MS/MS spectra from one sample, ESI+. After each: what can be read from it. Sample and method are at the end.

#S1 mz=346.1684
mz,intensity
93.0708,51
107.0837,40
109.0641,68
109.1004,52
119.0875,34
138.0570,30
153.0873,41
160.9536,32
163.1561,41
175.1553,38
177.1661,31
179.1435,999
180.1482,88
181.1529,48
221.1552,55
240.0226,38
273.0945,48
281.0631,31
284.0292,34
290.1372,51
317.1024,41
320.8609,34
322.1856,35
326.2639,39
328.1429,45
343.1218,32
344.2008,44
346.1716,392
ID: Tentative composition C16H28NO5S+. Estimated probability 0.57. Retention time: 386 s.
Peak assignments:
m/z 346.1716 C16H28NO5S+ precursor
m/z 221.1552 C14H21O2+
m/z 179.1435 C12H19O+
m/z 93.0708 C7H9+

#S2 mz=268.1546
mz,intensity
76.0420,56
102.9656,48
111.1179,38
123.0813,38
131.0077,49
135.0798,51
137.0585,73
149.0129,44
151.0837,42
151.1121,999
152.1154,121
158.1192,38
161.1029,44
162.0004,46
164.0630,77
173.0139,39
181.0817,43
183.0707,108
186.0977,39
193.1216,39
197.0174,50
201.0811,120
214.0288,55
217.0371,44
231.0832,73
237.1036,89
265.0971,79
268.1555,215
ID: Tentative composition C14H22NO4+. Estimated probability 0.75. Retention time: 378 s.
Peak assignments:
m/z 268.1555 C14H22NO4+ precursor
m/z 151.1121 C10H15O+

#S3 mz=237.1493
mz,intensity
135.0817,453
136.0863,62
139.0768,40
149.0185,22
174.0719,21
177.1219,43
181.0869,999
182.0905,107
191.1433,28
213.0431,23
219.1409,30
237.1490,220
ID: Ion formula C14H21O3+; adduct and structure open. This scan alone may not settle the call. Estimated probability 0.93. Retention time: 379 s.
Peak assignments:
m/z 237.1490 C14H21O3+ precursor
m/z 181.0869 C10H13O3+
m/z 139.0768 C8H11O2+
m/z 135.0817 C9H11O+

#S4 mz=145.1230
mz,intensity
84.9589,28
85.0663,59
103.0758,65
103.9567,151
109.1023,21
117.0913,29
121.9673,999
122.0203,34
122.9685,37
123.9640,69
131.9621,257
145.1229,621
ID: Likely formula C8H16O2 ([M+H]+, ion C8H17O2+). Some main peaks are unassigned, so the spectrum may be mixed. Retention time: 378 s.

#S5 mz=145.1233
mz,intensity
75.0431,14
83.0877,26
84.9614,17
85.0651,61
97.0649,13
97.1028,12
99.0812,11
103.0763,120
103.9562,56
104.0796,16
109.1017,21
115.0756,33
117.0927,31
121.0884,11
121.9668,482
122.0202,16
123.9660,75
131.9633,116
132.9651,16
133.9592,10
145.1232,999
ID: Likely formula C8H16O2 ([M+H]+, ion C8H17O2+). Retention time: 377 s.

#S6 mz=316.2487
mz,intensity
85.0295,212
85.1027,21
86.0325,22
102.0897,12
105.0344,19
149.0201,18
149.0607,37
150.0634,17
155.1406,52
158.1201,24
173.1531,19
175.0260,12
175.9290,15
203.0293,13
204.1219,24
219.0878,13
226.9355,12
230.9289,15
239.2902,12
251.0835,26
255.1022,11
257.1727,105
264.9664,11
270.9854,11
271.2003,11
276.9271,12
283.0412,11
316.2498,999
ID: Ion formula C17H34NO4+; adduct and structure open. Retention time: 379 s.

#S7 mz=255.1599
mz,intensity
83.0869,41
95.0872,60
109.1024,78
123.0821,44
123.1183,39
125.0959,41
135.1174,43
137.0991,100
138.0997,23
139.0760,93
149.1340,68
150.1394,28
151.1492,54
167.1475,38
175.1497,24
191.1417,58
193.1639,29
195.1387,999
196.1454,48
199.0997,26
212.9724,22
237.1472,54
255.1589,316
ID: Likely formula C14H22O4 ([M+H]+, ion C14H23O4+). Estimated probability 0.88. Retention time: 386 s.
Peak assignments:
m/z 255.1589 C14H23O4+ precursor
m/z 195.1387 C12H19O2+
m/z 151.1492 C11H19+
m/z 149.1340 C11H17+
m/z 139.0760 C8H11O2+
m/z 135.1174 C10H15+
m/z 125.0959 C8H13O+
m/z 123.0821 C8H11O+
m/z 109.1024 C8H13+
m/z 83.0869 C6H11+

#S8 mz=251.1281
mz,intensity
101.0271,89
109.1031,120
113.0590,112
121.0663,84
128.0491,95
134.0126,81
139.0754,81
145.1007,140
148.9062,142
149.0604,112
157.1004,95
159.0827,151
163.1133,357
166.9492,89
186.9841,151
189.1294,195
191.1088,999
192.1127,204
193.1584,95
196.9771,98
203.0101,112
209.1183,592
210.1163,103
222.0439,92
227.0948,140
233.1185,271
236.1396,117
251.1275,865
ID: Mass differences fit H2O to 233.1185, C2H2O to 209.1183, C2H4O2 to 191.1088. Fragments with one fitting formula: 163.1133 C11H15O+. No formula scored well. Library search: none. Retention time: 372 s.

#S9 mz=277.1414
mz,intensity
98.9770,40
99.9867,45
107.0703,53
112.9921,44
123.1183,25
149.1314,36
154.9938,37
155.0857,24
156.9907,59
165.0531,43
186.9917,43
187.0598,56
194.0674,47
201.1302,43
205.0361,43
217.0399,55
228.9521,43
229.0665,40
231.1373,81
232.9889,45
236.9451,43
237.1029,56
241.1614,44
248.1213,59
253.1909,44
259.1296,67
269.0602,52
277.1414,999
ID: Tentative composition C14H22NaO4+. Another ion of the same compound would help confirm this. Retention time: 380 s.

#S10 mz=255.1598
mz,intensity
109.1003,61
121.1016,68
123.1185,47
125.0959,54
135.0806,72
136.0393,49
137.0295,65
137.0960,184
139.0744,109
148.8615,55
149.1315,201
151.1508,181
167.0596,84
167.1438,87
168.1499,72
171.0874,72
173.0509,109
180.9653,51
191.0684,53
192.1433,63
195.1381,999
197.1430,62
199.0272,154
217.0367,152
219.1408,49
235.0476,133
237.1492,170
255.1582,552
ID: Fragments with one fitting formula: 167.1438 C11H19O+, 121.1016 C9H13+. No formula scored well. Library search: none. Retention time: 387 s.

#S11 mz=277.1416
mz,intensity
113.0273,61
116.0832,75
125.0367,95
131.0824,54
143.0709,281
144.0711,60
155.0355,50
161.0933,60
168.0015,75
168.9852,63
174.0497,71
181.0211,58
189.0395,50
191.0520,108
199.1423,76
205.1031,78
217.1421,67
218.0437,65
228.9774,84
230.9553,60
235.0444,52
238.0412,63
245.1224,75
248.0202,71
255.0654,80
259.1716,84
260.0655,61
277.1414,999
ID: Tentative composition C14H22NaO4+. Another ion of the same compound would help confirm this. Retention time: 387 s.

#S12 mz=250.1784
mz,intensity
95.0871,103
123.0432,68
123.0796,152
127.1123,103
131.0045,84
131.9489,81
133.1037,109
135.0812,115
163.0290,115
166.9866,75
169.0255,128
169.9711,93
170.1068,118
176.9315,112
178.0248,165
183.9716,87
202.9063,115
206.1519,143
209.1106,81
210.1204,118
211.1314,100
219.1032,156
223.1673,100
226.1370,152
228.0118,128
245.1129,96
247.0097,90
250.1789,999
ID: Tentative composition C13H25NNaO2+. Another ion of the same compound would help confirm this. Retention time: 383 s.

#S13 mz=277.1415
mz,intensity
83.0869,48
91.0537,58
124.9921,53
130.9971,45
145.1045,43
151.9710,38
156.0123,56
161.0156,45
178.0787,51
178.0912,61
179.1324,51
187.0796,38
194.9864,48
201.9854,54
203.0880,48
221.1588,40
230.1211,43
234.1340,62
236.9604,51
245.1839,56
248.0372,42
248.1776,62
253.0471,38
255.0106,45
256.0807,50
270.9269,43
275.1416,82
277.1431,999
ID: Ion formula C14H22NaO4+; adduct and structure open. Another ion of the same compound would help confirm this. Retention time: 380 s.

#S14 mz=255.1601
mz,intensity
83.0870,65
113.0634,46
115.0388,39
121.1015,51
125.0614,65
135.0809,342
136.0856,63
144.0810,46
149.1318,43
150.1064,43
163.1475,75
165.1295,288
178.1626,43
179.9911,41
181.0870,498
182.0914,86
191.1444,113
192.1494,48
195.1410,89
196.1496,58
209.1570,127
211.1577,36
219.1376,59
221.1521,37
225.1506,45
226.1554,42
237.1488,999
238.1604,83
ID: Ion formula C14H23O4+; adduct and structure open. This scan alone may not settle the call. Retention time: 379 s.

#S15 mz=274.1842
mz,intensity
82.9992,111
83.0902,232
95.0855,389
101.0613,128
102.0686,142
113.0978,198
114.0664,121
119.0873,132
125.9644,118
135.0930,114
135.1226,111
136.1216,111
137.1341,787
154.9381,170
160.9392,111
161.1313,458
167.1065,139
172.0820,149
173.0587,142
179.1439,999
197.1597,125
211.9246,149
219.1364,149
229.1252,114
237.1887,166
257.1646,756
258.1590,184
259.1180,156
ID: Fragments with one fitting formula: 95.0855 C7H11+. No formula scored well. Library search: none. Retention time: 372 s.

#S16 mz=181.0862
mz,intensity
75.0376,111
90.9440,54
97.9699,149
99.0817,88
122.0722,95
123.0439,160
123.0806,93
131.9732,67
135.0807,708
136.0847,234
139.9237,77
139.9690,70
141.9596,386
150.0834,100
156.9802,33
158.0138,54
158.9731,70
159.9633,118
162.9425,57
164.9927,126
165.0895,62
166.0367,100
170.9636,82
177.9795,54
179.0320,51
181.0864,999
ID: Likely formula C10H12O3 ([M+H]+, ion C10H13O3+). Retention time: 381 s.

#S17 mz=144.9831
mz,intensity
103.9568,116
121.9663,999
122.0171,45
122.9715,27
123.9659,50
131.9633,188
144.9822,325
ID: Reads as chromium adduct ion (CrC2H7NO3+). This scan alone may not settle the call. Estimated probability 0.84. Retention time: 373 s.

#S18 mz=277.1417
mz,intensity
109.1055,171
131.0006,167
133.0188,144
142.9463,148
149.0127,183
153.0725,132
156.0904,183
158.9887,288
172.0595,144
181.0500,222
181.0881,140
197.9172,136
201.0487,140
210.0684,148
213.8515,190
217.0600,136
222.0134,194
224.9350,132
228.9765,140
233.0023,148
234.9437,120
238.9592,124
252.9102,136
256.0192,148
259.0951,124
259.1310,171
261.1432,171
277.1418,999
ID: Ion formula C14H22NaO4+; adduct and structure open. Another ion of the same compound would help confirm this. Some main peaks are unassigned, so the spectrum may be mixed. Retention time: 382 s.

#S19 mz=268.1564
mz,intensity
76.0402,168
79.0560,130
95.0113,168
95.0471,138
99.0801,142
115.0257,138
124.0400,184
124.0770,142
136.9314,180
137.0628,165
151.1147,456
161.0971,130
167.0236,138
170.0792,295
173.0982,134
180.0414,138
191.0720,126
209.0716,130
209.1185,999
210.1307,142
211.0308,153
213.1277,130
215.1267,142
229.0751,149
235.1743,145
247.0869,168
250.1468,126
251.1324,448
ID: Mass differences fit NH3 to 251.1324, H2O to 250.1468. Fragments with one fitting formula: 124.0770 C7H10NO+, 124.0400 C6H6NO2+, 76.0402 C2H6NO2+. No formula scored well. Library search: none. Retention time: 371 s.

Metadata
Source: Mus musculus
Mass spectrometer: maXis 4G
Study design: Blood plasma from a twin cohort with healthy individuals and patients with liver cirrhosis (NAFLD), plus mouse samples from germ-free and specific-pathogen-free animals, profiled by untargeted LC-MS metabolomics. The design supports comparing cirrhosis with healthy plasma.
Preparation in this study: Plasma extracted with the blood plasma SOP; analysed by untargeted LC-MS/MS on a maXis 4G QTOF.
Group: germ-free mouse
Study: Nobel twin study blood plasma
MassIVE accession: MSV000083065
